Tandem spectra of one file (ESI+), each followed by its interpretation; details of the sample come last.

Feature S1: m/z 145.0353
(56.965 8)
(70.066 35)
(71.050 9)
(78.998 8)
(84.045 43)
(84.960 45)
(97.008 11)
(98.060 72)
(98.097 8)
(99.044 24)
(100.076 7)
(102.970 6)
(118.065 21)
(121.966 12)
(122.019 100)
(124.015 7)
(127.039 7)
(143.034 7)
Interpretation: Reads as inorganic or metal-containing ion. A better scan would help confirm this. It comes off at 115 s.

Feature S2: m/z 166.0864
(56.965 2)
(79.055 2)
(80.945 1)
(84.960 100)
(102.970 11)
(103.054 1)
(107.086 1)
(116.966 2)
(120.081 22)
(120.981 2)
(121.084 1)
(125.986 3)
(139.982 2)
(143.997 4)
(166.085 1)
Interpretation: The ion is C9H12NO2+. Some main peaks are unassigned, so the spectrum may be mixed. It comes off at 118 s.

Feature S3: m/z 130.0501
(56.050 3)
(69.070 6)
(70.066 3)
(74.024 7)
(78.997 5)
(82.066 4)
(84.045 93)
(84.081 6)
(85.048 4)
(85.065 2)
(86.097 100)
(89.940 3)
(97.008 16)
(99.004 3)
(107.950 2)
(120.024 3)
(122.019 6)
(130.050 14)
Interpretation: The ion is C5H8NO3+. Some main peaks are unassigned, so the spectrum may be mixed. It comes off at 117 s.

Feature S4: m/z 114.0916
(56.966 4)
(59.050 4) [C3H7O+ (loss of C3H5N)]
(67.055 5) [C5H7+ (loss of CH5NO)]
(68.050 17) [C4H6N+ (loss of C2H6O)]
(69.034 6) [C4H5O+ (loss of C2H7N)]
(69.070 16) [C5H9+ (loss of CH3NO)]
(70.029 54) [C3H4NO+ (loss of C3H8)]
(70.066 73) [C4H8N+ (loss of C2H4O)]
(72.938 65)
(74.938 4)
(79.055 9) [C6H7+ (loss of H2O + NH3)]
(86.060 6) [C4H8NO+ (loss of C2H4)]
(87.044 6)
(90.948 15)
(95.024 5)
(96.008 30)
(96.081 8) [C6H10N+ (loss of H2O)]
(114.091 100) [C6H12NO+ precursor]
Interpretation: Likely formula C6H11NO ([M+H]+, ion C6H12NO+). It comes off at 117 s.
Structure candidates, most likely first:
- Aminocaproic acid, NCCCCCC(=O)O as [M+H-H2O]+, p=0.07
- 2,4,5-trimethyl-2,5-dihydro-1,3-oxazole, CC1=NC(C)OC1C as [M+H]+, p=0.04
- 2-[[(1E)-buta-1,3-dienyl]amino]ethanol, C=CC=CNCCO as [M+H]+, p=0.03
- not listed, p=0.86

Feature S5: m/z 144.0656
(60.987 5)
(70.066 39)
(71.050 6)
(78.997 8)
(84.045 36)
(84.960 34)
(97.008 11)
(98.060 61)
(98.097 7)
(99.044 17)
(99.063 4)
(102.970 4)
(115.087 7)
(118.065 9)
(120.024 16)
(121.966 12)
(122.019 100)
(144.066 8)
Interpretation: The ion is C6H10NO3+. A better scan would help confirm this. Some main peaks are unassigned, so the spectrum may be mixed. It comes off at 120 s.

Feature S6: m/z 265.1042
(55.055 21) [C4H7+]
(56.966 22)
(57.071 56) [C4H9+]
(67.055 37) [C5H7+]
(69.070 43) [C5H9+]
(72.045 36)
(81.070 58) [C6H9+]
(83.086 29) [C6H11+]
(84.960 29)
(95.086 53) [C7H11+]
(97.101 24) [C7H13+]
(100.076 93)
(107.086 24) [C8H11+]
(109.101 27) [C8H13+]
(135.116 22) [C10H15+]
(192.911 23)
(220.906 31)
(265.104 100) [C12H18NaO5+ precursor]
Interpretation: Ion formula probably C12H18NaO5+. A better scan would help confirm this. It comes off at 115 s.

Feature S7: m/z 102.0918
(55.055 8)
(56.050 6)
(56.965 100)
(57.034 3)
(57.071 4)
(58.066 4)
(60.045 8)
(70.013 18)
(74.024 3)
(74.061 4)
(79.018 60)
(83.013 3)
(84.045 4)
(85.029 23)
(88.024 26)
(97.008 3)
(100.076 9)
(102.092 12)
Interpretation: Ion formula probably C5H12NO+. Some main peaks are unassigned, so the spectrum may be mixed. It comes off at 119 s.

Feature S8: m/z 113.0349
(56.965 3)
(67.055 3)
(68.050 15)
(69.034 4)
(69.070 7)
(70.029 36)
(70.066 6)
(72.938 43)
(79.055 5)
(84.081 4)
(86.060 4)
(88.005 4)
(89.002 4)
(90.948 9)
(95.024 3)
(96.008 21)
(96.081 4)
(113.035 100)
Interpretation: The ion is C4H5N2O2+. It comes off at 119 s.

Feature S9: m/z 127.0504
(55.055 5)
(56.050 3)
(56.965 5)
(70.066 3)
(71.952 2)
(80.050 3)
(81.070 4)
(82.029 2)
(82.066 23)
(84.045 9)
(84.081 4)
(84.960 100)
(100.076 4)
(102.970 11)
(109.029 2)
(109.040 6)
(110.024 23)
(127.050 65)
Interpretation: Likely formula C5H6N2O2 ([M+H]+, ion C5H7N2O2+). Some main peaks are unassigned, so the spectrum may be mixed. It comes off at 120 s.

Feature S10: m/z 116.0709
(55.055 12) [C4H7+ (loss of CH3NO2)]
(56.965 3)
(58.066 5) [C3H8N+ (loss of C2H2O2)]
(59.050 3)
(59.074 3)
(68.050 5) [C4H6N+ (loss of CH4O2)]
(69.070 8)
(70.066 100) [C4H8N+ (loss of CH2O2)]
(71.069 5)
(72.081 97) [C4H10N+ (loss of CO2)]
(72.938 3)
(74.024 5) [C2H4NO2+ (loss of C3H6)]
(74.938 4)
(79.055 3)
(87.044 3)
(114.055 8)
(114.091 33)
(116.071 22) [C5H10NO2+ precursor]
Interpretation: Tentatively Proline, O=C(O)C1CCCN1 (C5H9NO2, [M+H]+). It comes off at 118 s.
Structure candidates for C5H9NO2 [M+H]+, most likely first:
- Proline, O=C(O)C1CCCN1, p=0.67
- 2-imino-3-methylbutanoic acid, CC(C)C(=N)C(=O)O, p=0.04
- 2-(prop-1-enylamino)acetic acid, CC=CNCC(=O)O, p=0.03
- not listed, p=0.26

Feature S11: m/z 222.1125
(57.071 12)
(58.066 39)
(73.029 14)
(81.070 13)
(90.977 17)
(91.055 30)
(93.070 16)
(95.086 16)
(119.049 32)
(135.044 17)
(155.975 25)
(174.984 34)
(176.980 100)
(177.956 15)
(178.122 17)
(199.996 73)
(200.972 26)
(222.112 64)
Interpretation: Ion formula probably C12H16NO3+. A better scan would help confirm this. Some main peaks are unassigned, so the spectrum may be mixed. It comes off at 120 s.

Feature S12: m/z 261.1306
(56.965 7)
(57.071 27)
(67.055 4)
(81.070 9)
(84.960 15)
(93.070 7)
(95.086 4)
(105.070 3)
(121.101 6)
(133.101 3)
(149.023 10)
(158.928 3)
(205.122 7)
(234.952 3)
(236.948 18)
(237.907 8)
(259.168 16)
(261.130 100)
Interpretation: Ion formula probably C10H22NaO6+. Another ion of the same compound would help confirm this. It comes off at 119 s.

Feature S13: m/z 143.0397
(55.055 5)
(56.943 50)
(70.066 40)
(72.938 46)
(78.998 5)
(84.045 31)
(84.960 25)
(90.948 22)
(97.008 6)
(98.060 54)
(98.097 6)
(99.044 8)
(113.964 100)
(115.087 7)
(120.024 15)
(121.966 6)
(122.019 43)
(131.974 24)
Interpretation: Reads as inorganic or metal-containing ion. A better scan would help confirm this. It comes off at 118 s.

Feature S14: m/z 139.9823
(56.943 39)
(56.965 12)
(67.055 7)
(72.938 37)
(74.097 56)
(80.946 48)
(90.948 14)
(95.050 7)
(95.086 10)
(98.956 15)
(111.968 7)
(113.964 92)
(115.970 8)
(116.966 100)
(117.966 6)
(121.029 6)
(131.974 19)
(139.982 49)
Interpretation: Reads as inorganic or metal-containing ion. It comes off at 116 s.

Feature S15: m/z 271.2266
(55.055 31) [C4H7+]
(57.071 56) [C4H9+]
(67.055 33) [C5H7+]
(69.070 63) [C5H9+]
(71.010 22)
(81.070 54) [C6H9+]
(83.086 32) [C6H11+]
(84.960 100)
(95.086 68) [C7H11+]
(97.102 33) [C7H13+]
(109.101 31) [C8H13+]
(174.900 24)
(192.911 64)
(210.921 26)
(246.883 15)
(248.900 50)
(266.911 31)
(271.227 30) [C16H31O3+ precursor]
Interpretation: Ion formula probably C16H31O3+. It comes off at 115 s.

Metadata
Acquired on: Q Exactive Plus
Study design: Mice infected with Trypanosoma cruzi were treated with carnitine, benznidazole or vehicle, and compared with uninfected mice. Liver and oesophagus metabolomes were profiled at day 17 after infection to test how carnitine supplementation alters infection-induced metabolic changes.
Preparation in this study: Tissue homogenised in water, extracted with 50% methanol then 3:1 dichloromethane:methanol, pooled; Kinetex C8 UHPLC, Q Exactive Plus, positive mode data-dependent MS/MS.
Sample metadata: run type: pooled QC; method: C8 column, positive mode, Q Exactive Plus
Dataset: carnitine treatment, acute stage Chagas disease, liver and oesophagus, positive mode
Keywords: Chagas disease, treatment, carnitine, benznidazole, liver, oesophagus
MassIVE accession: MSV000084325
